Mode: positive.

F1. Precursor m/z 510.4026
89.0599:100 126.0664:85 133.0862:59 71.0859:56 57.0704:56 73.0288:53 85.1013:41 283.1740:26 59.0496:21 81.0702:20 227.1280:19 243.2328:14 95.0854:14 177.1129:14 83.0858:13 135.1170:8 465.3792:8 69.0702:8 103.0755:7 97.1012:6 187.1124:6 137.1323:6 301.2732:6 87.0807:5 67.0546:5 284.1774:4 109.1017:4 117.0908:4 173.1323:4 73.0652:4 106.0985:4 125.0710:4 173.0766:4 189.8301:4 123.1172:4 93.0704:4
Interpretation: Tentative composition C26H56NO8+. RT 343 s.
Annotated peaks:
57.0704 C4H9+
59.0496 C3H7O+
67.0546 C5H7+
69.0702 C5H9+
71.0859 C5H11+
73.0288 C3H5O2+
73.0652 C4H9O+
81.0702 C6H9+
83.0858 C6H11+
85.1013 C6H13+
87.0807 C5H11O+
89.0599 C4H9O2+
95.0854 C7H11+
97.1012 C7H13+
103.0755 C5H11O2+
109.1017 C8H13+
117.0908 C6H13O2+
133.0862 C6H13O3+
135.1170 C10H15+
137.1323 C10H17+
173.1323 C13H17+
177.1129 C8H17O4+
187.1124 C13H15O+
227.1280 C12H19O4+
243.2328 C15H31O2+
283.1740 C12H27O7+
301.2732 C18H37O3+
465.3792 C25H53O7+

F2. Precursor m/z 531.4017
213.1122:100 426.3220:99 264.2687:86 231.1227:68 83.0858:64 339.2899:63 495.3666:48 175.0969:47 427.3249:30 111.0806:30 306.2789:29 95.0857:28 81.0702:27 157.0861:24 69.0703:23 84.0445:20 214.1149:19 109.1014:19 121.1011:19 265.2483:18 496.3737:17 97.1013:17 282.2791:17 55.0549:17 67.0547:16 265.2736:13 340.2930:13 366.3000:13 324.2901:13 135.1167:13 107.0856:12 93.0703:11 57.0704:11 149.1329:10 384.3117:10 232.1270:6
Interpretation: Low-mass fragments fit 149.1329 C11H17+, 135.1167 C10H15+, 121.1011 C9H13+, 109.1014 C8H13+, 107.0856 C8H11+, 97.1013 C7H13+, 95.0857 C7H11+, 93.0703 C7H9+, 84.0445 C4H6NO+, 83.0858 C6H11+, 81.0702 C6H9+, 69.0703 C5H9+, 67.0547 C5H7+, 57.0704 C4H9+, 55.0549 C4H7+. Possible markers: 84.0445 (glutamate or glutamine fragment). RT 343 s.

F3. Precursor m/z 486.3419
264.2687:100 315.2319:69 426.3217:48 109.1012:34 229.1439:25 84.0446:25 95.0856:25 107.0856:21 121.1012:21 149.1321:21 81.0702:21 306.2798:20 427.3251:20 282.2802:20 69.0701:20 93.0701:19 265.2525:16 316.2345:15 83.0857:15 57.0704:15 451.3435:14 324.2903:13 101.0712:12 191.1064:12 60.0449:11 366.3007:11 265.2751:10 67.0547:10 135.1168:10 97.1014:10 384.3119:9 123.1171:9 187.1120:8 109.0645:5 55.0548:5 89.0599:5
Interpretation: Tentatively [(2S,3S,4R)-2-acetamido-3,4-diacetyloxyoctadecyl] acetate, CCCCCCCCCCCCCCC(OC(C)=O)C(OC(C)=O)C(COC(C)=O)NC(C)=O or a related isomer (C26H47NO7, [M+H]+). RT 344 s.
Annotated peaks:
55.0548 C4H7+
57.0704 C4H9+
60.0449 C2H6NO+
67.0547 C5H7+
69.0701 C5H9+
81.0702 C6H9+
83.0857 C6H11+
84.0446 C4H6NO+
93.0701 C7H9+
95.0856 C7H11+
97.1014 C7H13+
107.0856 C8H11+
109.0645 C7H9O+
109.1012 C8H13+
121.1012 C9H13+
123.1171 C9H15+
135.1168 C10H15+
149.1321 C11H17+
187.1120 C13H15O+
191.1064 C12H15O2+
229.1439 C12H21O4+
264.2687 C18H34N+
265.2525 C18H33O+
282.2802 C18H36NO+
306.2798 C20H36NO+
324.2903 C20H38NO2+
366.3007 C22H40NO3+
384.3119 C22H42NO4+
426.3217 C24H44NO5+
Chance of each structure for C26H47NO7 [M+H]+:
[(2S,3S,4R)-2-acetamido-3,4-diacetyloxyoctadecyl] acetate, CCCCCCCCCCCCCCC(OC(C)=O)C(OC(C)=O)C(COC(C)=O)NC(C)=O, p=0.32
CC(=O)NC(COC(C)=O)C(OC(C)=O)C(CCCCCCCCCCCC(C)C)OC(C)=O (in silico), p=0.06
other, p=0.62

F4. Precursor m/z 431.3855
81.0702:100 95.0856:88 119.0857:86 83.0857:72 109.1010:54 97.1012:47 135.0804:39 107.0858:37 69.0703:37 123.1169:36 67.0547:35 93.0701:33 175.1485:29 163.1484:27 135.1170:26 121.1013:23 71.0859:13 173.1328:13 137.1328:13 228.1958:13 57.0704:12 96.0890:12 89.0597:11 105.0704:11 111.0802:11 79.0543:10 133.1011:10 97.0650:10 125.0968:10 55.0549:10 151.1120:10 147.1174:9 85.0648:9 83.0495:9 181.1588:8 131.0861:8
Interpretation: Ion C29H51O2+, likely [M+H]+ of C29H50O2; structure open. This scan alone may not settle the call. RT 344 s.
Annotated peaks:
55.0549 C4H7+
57.0704 C4H9+
67.0547 C5H7+
69.0703 C5H9+
71.0859 C5H11+
79.0543 C6H7+
81.0702 C6H9+
83.0495 C5H7O+
83.0857 C6H11+
85.0648 C5H9O+
93.0701 C7H9+
95.0856 C7H11+
97.0650 C6H9O+
97.1012 C7H13+
105.0704 C8H9+
107.0858 C8H11+
109.1010 C8H13+
111.0802 C7H11O+
119.0857 C9H11+
121.1013 C9H13+
123.1169 C9H15+
125.0968 C8H13O+
131.0861 C10H11+
133.1011 C10H13+
135.0804 C9H11O+
135.1170 C10H15+
137.1328 C10H17+
147.1174 C11H15+
151.1120 C10H15O+
163.1484 C12H19+
173.1328 C13H17+
175.1485 C13H19+
181.1588 C12H21O+
Chance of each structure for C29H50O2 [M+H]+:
alpha-Tocopherol, Cc1c(C)c2c(c(C)c1O)CCC(C)(CCCC(C)CCCC(C)CCCC(C)C)O2, p=0.30
CC(C)CCCC(C)C1CCC2(C)C3CCC4C(C)OC(=O)CCC4(C)C3CCC12C, p=0.12
CC(C)CCCC(C)C1CCC2C3=CCC4C(C)(CO)C(O)CCC4(C)C3CCC21C, p=0.06
5alpha-Cholestan-3beta-ol, acetate, CC(=O)OC1CCC2(C)C(CCC3C2CCC2(C)C(C(C)CCCC(C)C)CCC32)C1, p=0.05
other, p=0.47

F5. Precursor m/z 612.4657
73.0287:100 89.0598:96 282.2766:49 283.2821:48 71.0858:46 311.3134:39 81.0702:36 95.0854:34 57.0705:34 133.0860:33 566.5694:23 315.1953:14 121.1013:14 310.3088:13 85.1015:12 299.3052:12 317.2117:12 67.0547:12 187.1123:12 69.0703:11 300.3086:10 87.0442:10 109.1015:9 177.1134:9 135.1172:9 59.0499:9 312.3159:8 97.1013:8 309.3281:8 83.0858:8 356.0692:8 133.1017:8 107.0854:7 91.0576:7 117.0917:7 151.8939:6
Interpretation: Ion C31H66NO10+, likely [M+NH4]+ of C31H62O10; structure open. This scan alone may not settle the call. RT 346 s.
Annotated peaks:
57.0705 C4H9+
59.0499 C3H7O+
67.0547 C5H7+
69.0703 C5H9+
71.0858 C5H11+
73.0287 C3H5O2+
81.0702 C6H9+
83.0858 C6H11+
85.1015 C6H13+
87.0442 C4H7O2+
89.0598 C4H9O2+
95.0854 C7H11+
97.1013 C7H13+
107.0854 C8H11+
109.1015 C8H13+
117.0917 C6H13O2+
121.1013 C9H13+
133.0860 C6H13O3+
133.1017 C10H13+
135.1172 C10H15+
177.1134 C8H17O4+
187.1123 C13H15O+
310.3088 C20H40NO+
315.1953 C20H27O3+
317.2117 C20H29O3+

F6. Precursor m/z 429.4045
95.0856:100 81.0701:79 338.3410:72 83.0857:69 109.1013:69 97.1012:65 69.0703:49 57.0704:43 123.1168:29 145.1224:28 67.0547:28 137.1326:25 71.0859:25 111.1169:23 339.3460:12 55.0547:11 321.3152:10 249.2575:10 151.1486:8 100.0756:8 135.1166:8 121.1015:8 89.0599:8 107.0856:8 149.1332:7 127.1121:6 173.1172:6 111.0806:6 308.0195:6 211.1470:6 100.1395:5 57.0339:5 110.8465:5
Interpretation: The ion is C25H53N2O3+. This scan alone may not settle the call. RT 347 s.
Annotated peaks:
55.0547 C4H7+
57.0339 C3H5O+
57.0704 C4H9+
67.0547 C5H7+
69.0703 C5H9+
71.0859 C5H11+
81.0701 C6H9+
83.0857 C6H11+
95.0856 C7H11+
97.1012 C7H13+
100.0756 C5H10NO+
107.0856 C8H11+
109.1013 C8H13+
111.0806 C7H11O+
111.1169 C8H15+
121.1015 C9H13+
123.1168 C9H15+
127.1121 C8H15O+
135.1166 C10H15+
137.1326 C10H17+
145.1224 C8H17O2+
149.1332 C11H17+
151.1486 C11H19+
173.1172 C9H17O3+
321.3152 C22H41O+
338.3410 C22H44NO+

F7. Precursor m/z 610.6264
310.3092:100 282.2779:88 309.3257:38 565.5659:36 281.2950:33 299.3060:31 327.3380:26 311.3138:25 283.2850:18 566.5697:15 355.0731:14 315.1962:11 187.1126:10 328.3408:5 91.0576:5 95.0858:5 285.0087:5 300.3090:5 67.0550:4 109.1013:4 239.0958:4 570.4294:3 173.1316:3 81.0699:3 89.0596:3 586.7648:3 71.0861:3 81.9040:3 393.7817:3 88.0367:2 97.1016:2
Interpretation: Ranked ion formulas (unconfirmed): C38H80N3O2+ 0.09. RT 348 s.

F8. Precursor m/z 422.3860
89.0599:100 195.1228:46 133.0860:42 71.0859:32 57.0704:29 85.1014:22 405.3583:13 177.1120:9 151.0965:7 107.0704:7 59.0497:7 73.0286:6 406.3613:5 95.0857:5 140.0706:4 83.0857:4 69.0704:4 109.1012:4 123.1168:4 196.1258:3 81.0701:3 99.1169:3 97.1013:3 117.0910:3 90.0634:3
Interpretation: Tentatively 2-[2-[2-(2-pentadecoxyethoxy)ethoxy]ethoxy]ethanol, CCCCCCCCCCCCCCCOCCOCCOCCOCCO or a related isomer (C23H48O5, [M+NH4]+). RT 348 s.
Annotated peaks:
57.0704 C4H9+
59.0497 C3H7O+
71.0859 C5H11+
73.0286 C3H5O2+
85.1014 C6H13+
95.0857 C7H11+
107.0704 C4H11O3+
151.0965 C6H15O4+
195.1228 C8H19O5+
405.3583 C23H49O5+
Chance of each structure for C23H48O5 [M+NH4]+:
2-[2-[2-(2-pentadecoxyethoxy)ethoxy]ethoxy]ethanol, CCCCCCCCCCCCCCCOCCOCCOCCOCCO, p=0.70
other, p=0.30

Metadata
Acquired on: Q Exactive
Run type: medium control
Material: bedding
Dataset: ONR RatStudy
Keywords: Sleep Deprivation
